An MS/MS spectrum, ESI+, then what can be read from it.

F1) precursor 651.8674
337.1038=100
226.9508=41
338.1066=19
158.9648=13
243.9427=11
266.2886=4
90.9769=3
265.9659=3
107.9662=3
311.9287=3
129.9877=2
Likely inorganic or metal-containing ion. This scan alone may not settle the call. Elutes at 11.7 min.

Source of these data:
Organism: Homo sapiens
Instrument: impact
Study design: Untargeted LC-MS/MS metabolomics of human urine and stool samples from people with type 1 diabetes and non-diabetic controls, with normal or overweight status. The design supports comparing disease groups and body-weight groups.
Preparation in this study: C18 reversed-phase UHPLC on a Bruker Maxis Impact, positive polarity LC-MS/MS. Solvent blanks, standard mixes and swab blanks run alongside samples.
Run details: method: C18 RP-UHPLC, positive mode, Bruker Maxis Impact; run type: standard
Dataset: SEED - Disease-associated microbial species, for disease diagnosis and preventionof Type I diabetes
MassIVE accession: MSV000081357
